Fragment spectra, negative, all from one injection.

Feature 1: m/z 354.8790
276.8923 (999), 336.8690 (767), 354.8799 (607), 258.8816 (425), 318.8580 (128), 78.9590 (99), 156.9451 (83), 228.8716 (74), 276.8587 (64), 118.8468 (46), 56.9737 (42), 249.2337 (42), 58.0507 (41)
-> Likely inorganic or metal-containing ion. (p = 0.80). RT = 12.1 min Energy setting: 40.

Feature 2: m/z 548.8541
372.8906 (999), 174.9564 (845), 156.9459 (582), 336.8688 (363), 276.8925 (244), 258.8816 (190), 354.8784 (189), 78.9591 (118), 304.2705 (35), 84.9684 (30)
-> Likely inorganic or metal-containing ion. (p = 0.80) The spectrum may be mixed. RT = 12.1 min Energy setting: 40.

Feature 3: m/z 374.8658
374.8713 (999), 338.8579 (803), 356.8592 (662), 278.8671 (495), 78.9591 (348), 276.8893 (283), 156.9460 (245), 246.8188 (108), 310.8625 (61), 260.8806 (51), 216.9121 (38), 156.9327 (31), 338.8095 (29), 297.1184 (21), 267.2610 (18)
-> Likely inorganic or metal-containing ion. (p = 0.80) The spectrum may be mixed. RT = 12.1 min Energy setting: 40.

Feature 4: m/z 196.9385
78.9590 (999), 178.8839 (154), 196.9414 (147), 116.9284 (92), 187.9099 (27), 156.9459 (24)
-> [M+Na-2H]- of CH6O6P2, probably Medronic acid, O=P(O)(O)CP(=O)(O)O. Another ion of the same compound would help confirm this. (p = 0.76) The spectrum may be mixed. RT = 12.2 min Energy setting: 40.
Peak formulas, by exact mass: m/z 78.9590 O3P- metaphosphate

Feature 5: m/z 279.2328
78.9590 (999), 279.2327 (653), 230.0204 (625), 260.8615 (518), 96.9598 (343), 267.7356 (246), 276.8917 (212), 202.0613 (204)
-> Tentative composition C18H31O2-. RT = 12.2 min Energy setting: 40.

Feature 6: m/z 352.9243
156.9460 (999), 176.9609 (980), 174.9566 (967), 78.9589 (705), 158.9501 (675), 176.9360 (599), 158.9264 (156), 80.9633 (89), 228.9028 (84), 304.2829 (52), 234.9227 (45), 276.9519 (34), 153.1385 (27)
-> Likely inorganic or metal-containing ion. (p = 0.80). RT = 12.2 min Energy setting: 40.

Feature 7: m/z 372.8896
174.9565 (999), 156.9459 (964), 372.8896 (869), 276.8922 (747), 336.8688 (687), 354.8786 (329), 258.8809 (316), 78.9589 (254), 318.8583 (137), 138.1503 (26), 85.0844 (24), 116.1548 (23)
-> Likely inorganic or metal-containing ion. (p = 0.80). RT = 12.2 min Energy setting: 40.

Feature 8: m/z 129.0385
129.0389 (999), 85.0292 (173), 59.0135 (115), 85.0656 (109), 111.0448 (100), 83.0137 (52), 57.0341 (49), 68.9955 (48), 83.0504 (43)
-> Low-mass fragments fit 83.0504 C5H7O-, 57.0341 C3H5O-. The spectrum may be mixed. RT = 12.3 min Energy setting: 40.

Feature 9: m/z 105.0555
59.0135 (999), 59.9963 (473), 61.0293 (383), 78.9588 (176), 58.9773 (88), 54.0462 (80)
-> Tentatively Diethylene glycol, OCCOCCO or a related isomer (C4H10O3, [M-H]-). (p = 0.51). RT = 12.3 min Energy setting: 40.
Candidates for C4H10O3 [M-H]-, with the chance of each: Diethylene glycol, OCCOCCO, p=0.49; none of these, p=0.51
Peak formulas, by exact mass: m/z 59.0135 C2H3O2- loss of C2H6O; m/z 61.0293 C2H5O2- loss of C2H4O

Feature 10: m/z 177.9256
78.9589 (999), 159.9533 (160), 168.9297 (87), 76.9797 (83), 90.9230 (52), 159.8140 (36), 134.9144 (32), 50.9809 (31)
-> Likely inorganic or metal-containing ion. (p = 0.65). RT = 12.3 min Energy setting: 40.

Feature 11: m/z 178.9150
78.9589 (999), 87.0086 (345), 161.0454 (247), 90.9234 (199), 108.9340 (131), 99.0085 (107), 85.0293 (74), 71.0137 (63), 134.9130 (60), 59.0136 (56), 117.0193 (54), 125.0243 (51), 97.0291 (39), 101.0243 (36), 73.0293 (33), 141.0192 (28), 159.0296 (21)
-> Not annotated. The spectrum may be mixed. RT = 12.4 min Energy setting: 40.

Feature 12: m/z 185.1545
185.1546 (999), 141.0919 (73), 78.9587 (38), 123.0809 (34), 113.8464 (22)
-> Likely formula C11H22O2 ([M-H]-, ion C11H21O2-). (p = 0.77). RT = 12.4 min Energy setting: 40.
Peak formulas, by exact mass: m/z 123.0809 C8H11O- loss of C3H10O; m/z 141.0919 C8H13O2- loss of C3H8; m/z 185.1546 C11H21O2- precursor

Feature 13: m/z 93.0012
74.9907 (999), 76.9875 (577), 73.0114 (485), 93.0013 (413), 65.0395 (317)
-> Tentative composition C2H5O2S-. Another ion of the same compound would help confirm this. The spectrum may be mixed. RT = 12.4 min Energy setting: 40.

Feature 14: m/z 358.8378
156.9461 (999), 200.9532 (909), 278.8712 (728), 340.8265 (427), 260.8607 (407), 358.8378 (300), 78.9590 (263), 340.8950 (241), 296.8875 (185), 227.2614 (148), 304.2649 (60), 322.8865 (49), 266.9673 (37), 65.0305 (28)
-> Likely inorganic or metal-containing ion. (p = 0.80) The spectrum may be mixed. RT = 12.4 min Energy setting: 40.

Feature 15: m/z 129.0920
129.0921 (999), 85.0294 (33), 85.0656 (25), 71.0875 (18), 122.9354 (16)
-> Likely formula C7H14O2 ([M-H]-, ion C7H13O2-). (p = 0.85). RT = 12.4 min Energy setting: 40.
Candidates for C7H14O2 [M-H]-, with the chance of each: 2-methylhexanoic acid, CCCCC(C)C(=O)O, p=0.35; CCC(C)CCC(=O)O, p=0.10; 3-ethylpent-1-ene-2,3-diol, C=C(O)C(O)(CC)CC, p=0.07; none of these, p=0.48
Peak formulas, by exact mass: m/z 71.0875 C5H11- loss of C2H2O2; m/z 85.0294 C4H5O2- loss of C3H8; m/z 85.0656 C5H9O- loss of C2H4O; m/z 129.0921 C7H13O2- precursor

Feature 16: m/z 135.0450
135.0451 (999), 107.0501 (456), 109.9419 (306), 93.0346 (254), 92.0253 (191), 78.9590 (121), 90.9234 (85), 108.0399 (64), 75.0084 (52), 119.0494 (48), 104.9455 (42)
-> Likely formula C8H8O2 ([M-H]-, ion C8H7O2-). RT = 12.5 min Energy setting: 40.

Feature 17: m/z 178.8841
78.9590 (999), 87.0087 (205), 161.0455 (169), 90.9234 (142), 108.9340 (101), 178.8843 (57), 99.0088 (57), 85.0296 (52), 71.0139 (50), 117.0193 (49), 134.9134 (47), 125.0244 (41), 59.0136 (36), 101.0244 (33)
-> No annotation. The spectrum may be mixed. RT = 12.5 min Energy setting: 40.

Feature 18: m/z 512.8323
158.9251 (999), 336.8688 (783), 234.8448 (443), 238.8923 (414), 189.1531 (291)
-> Likely inorganic or metal-containing ion. (p = 0.65). RT = 12.5 min Energy setting: 40.

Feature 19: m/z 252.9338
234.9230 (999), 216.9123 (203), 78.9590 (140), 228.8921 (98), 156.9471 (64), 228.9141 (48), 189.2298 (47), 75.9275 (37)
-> Likely inorganic or metal-containing ion. (p = 0.80). RT = 12.5 min Energy setting: 40.

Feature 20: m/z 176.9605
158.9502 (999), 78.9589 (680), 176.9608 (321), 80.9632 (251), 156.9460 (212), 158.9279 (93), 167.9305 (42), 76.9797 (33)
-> Likely inorganic or metal-containing ion. (p = 0.80). RT = 12.5 min Energy setting: 40.

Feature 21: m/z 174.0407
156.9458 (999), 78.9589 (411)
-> Tentative composition C6H8NO5-. Much of the strong signal is not assigned to this ion. RT = 12.5 min Energy setting: 40.

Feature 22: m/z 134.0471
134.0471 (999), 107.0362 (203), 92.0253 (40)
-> Ion formula C5H4N5-; adduct and structure open. (p = 1.00). RT = 12.6 min Energy setting: 40.
Peak formulas, by exact mass: m/z 92.0253 C4H2N3- loss of CH2N2; m/z 107.0362 C4H3N4- loss of HCN; m/z 134.0471 C5H4N5- precursor

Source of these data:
Mass spectrometer: Thermo Q Exactive HF-X Orbitrap
Method: data-dependent MS/MS, negative mode
Run type: pooled QC
Run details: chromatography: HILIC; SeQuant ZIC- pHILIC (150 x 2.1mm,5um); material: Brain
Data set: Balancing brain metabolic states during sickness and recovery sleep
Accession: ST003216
